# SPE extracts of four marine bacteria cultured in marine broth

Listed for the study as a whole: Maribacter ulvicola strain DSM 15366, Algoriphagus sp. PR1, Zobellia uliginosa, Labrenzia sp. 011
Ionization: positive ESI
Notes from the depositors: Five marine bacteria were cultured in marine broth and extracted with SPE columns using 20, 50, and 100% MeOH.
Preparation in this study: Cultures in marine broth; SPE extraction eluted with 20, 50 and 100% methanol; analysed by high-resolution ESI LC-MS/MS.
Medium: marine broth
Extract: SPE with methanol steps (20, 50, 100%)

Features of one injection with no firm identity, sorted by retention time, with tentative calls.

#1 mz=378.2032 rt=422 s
data = [(86.0970,19,"C5H12N+"),(100.1126,6,"C6H14N+"),(120.0809,10,"C8H10N+"),(121.0650,4),(128.1070,100,"C7H14NO+"),(129.1105,4),(139.1229,13,"C8H15N2+"),(157.1330,12,"C8H17N2O+"),(166.0861,16,"C9H12NO2+"),(167.1177,10,"C9H15N2O+"),(185.1281,18,"C9H17N2O2+"),(195.1128,19,"C10H15N2O2+"),(213.1233,28,"C10H17N2O3+"),(219.1126,4),(223.1078,7,"C11H15N2O3+"),(265.1183,15,"C13H17N2O4+"),(378.2052,9,"precursor")]
Call: Ion C19H28N3O5+, likely [M+H]+ of C19H27N3O5; structure open.

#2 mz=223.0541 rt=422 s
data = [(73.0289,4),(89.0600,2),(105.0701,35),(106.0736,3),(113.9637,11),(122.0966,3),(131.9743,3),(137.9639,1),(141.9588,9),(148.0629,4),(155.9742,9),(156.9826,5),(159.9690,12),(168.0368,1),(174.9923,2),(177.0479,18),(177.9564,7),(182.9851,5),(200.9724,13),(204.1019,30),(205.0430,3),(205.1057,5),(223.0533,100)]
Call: Mass differences fit CH2O2 to 177.0479. Fragments with one fitting formula: 105.0701 C8H9+. Formula: undetermined. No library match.

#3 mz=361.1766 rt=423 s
data = [(69.0705,9,"C5H9+"),(70.0657,9,"C4H8N+"),(86.0970,4,"C5H12N+"),(128.1069,9,"C7H14NO+"),(170.0599,46,"C11H8NO+"),(171.0643,3),(225.1388,4),(266.1178,10,"C17H16NO2+ (C2H9NO3 lost)"),(271.1445,8,"C16H19N2O2+ (C3H6O3 lost)"),(273.1577,4),(301.1534,8,"C17H21N2O3+ (C2H4O2 lost)"),(325.1541,15,"C19H21N2O3+ (2 H2O lost)"),(342.2622,3),(343.1281,7),(343.1647,100,"C19H23N2O4+ (H2O lost)"),(344.1677,10),(361.1751,74,"precursor")]
Call: Ion C19H25N2O5+, likely [M+H]+ of C19H24N2O5; structure open.

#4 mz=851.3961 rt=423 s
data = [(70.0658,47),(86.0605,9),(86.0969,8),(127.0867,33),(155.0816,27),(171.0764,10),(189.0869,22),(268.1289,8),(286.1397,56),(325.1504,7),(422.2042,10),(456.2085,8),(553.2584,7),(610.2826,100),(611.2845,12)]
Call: Fragments with one fitting formula: 171.0764 C7H11N2O3+, 155.0816 C7H11N2O2+, 127.0867 C6H11N2O+, 86.0969 C5H12N+, 86.0605 C4H8NO+, 70.0658 C4H8N+. Commonly read as 70.0658 (proline immonium), though other structures fit. Formula: undetermined. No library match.

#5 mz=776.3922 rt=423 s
data = [(70.0657,46,"C4H8N+"),(86.0606,7,"C4H8NO+"),(86.0968,14,"C5H12N+"),(108.9625,3),(115.0869,5,"C5H11N2O+"),(120.0812,12,"C8H10N+"),(127.0874,3,"C6H11N2O+"),(136.0760,7,"C8H10NO+"),(171.0765,6,"C7H11N2O3+"),(214.1241,5),(286.1396,6),(328.8505,3),(549.3391,4),(652.5775,5),(673.6229,4),(748.3933,6,"C32H55N9NaO10+ (CO lost)"),(776.3912,100,"precursor")]
Call: Ion C33H55N9NaO11+, likely [M+Na]+ of C33H55N9O11; structure open. This ion alone may not settle the call.

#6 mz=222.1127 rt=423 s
data = [(73.0288,8,"C3H5O2+"),(100.0393,8,"C4H6NO2+"),(105.0701,100,"C8H9+"),(121.0648,37,"C8H9O+"),(122.0967,7,"C8H12N+"),(138.0911,10,"C8H12NO+ (C4H4O2 lost)"),(168.0368,4),(175.0870,4),(177.0483,24),(180.1015,18,"C10H14NO2+ (C2H2O lost)"),(204.1017,94,"C12H14NO2+ (H2O lost)"),(205.1052,8),(222.1120,16,"precursor")]
Call: Likely O=C(O)CCC(=O)NCCc1ccccc1 (C12H15NO3, [M+H]+).
Structure candidates for C12H15NO3 [M+H]+, most likely first: O=C(O)CCC(=O)NCCc1ccccc1, p=0.71 | none of these, p=0.29

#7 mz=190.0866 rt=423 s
data = [(105.0701,76,"C8H9+ (C3H3NO2 lost)"),(116.9666,8),(118.0653,27,"C8H8N+ (C3H4O2 lost)"),(121.9663,15),(130.0657,8,"C9H8N+ (C2H4O2 lost)"),(139.9821,16),(144.0446,9,"C9H6NO+ (C2H6O lost)"),(144.0806,92,"C10H10N+ (CH2O2 lost)"),(144.9824,3),(145.0844,5),(148.0757,18,"C9H10NO+ (C2H2O lost)"),(148.9768,6),(149.0233,3),(150.0912,41),(166.0292,3),(166.9889,12),(167.9770,40),(172.0399,7),(172.0755,100,"C11H10NO+ (H2O lost)"),(190.0862,36,"precursor")]
Call: Ion C11H12NO2+, likely [M+H]+ of C11H11NO2; structure open.

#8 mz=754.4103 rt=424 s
data = [(70.0658,50,"C4H8N+"),(71.0896,8),(71.0934,8),(72.0814,42,"C4H10N+"),(86.0606,26,"C4H8NO+"),(86.0968,33,"C5H12N+"),(120.0809,8,"C8H10N+"),(129.1024,8,"C6H13N2O+"),(143.0816,17,"C6H11N2O2+"),(171.0765,100,"C7H11N2O3+"),(188.1029,35,"C7H14N3O3+"),(228.0978,6,"C9H14N3O4+"),(242.1495,37,"C11H20N3O3+"),(245.1241,7,"C9H17N4O4+"),(269.1602,6),(270.1451,50),(299.1358,7),(299.1678,9,"C8H23N6O6+"),(313.1857,8),(341.1833,33),(370.2092,8),(398.2026,15),(426.2350,9),(467.2680,12),(539.3167,6),(641.3214,6),(736.3948,8,"C33H54N9O10+ (H2O lost)"),(754.4003,6,"precursor")]
Call: Ion C33H56N9O11+, likely [M+H]+ of C33H55N9O11; structure open.

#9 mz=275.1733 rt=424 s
data = [(69.0705,1),(95.0244,2,"C4H3N2O+"),(95.0607,1),(113.0348,9,"C4H5N2O2+"),(123.0551,2,"C6H7N2O+"),(135.0916,4,"C8H11N2+"),(147.0915,2,"C9H11N2+"),(181.9661,2),(211.0181,2),(211.9764,3),(217.1696,8,"C14H21N2+ (H3NaO2 lost)"),(229.0293,3),(229.9864,4),(234.0343,2),(234.9920,4),(235.1802,32,"C14H23N2O+ (HNaO lost)"),(247.0242,1),(253.0017,1),(275.1728,100,"precursor")]
Call: Ion C14H24N2NaO2+, likely [M+Na]+ of C14H24N2O2; structure open. Class: Organooxygen compounds. This ion alone may not settle the call.

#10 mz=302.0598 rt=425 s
data = [(130.0652,8,"C9H8N+"),(160.0211,7,"C9H6NS+"),(170.0598,4),(188.0708,3),(208.0626,7),(214.1228,3),(239.0270,100,"C13H7N2OS+ (CH5NO2 lost)"),(240.0308,9),(241.0428,30,"C13H9N2OS+ (CH3NO2 lost)"),(242.0460,4),(256.0536,6,"C13H10N3OS+ (CH2O2 lost)"),(257.0914,7),(261.1235,4),(267.0216,18),(270.1803,6),(284.0485,92,"C14H10N3O2S+ (H2O lost)"),(285.0330,11,"C14H9N2O3S+ (NH3 lost)"),(285.0566,4)]
Call: Ion C14H12N3O3S+, likely [M+H]+ of C14H11N3O3S; structure open.

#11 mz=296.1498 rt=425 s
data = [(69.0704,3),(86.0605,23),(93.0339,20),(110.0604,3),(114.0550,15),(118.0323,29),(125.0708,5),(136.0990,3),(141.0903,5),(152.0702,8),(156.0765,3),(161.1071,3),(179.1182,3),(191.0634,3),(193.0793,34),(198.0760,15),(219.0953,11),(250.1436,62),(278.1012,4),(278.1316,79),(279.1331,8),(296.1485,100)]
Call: Mass differences fit CH2O2 to 250.1436. Fragments with one fitting formula: 114.0550 C5H8NO2+, 93.0339 C6H5O+, 86.0605 C4H8NO+. Formula: undetermined. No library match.

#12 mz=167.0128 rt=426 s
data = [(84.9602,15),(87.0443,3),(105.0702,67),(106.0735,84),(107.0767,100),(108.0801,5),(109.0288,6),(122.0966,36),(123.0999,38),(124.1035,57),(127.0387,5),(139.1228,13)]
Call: Formula: undetermined. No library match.

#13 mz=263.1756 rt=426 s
data = [(100.0760,100,"C5H10NO+"),(101.0796,4),(105.0336,5,"C7H5O+"),(105.0701,11,"C8H9+"),(122.0966,15,"C8H12N+"),(164.1070,36,"C10H14NO+ (C5H9NO lost)"),(236.0367,5),(239.9720,4)]
Call: Tentative composition C15H23N2O2+.

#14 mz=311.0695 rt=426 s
data = [(70.0655,6,"C4H8N+"),(116.0704,4),(151.0863,6,"C8H11N2O+"),(202.0321,24,"C11H8NOS+"),(237.0318,4),(242.1181,5),(248.0371,17,"C12H10NO3S+ (CH5NO2 lost)"),(266.0492,6,"C12H12NO4S+ (CH3NO lost)"),(270.0471,7),(279.0522,5),(293.0581,19,"C13H13N2O4S+ (H2O lost)"),(294.0423,100,"C13H12NO5S+ (NH3 lost)"),(295.0461,4),(311.0692,97,"precursor")]
Call: Tentative composition C13H15N2O5S+.

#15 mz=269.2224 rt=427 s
data = [(84.0562,7),(128.0457,7),(233.2010,100,"C15H25N2+ (2 H2O lost)"),(234.2041,11),(242.1181,7),(250.1914,18),(251.2132,21,"C15H27N2O+ (H2O lost)"),(269.2220,4,"precursor")]
Call: Ion C15H29N2O2+, likely [M+H]+ of C15H28N2O2; structure open.
Structure candidates for C15H28N2O2 [M+H]+, most likely first: [2-decyl-4-(hydroxymethyl)-1H-imidazol-5-yl]methanol, CCCCCCCCCCc1nc(CO)c(CO)[nH]1, p=0.14 | none of these, p=0.86
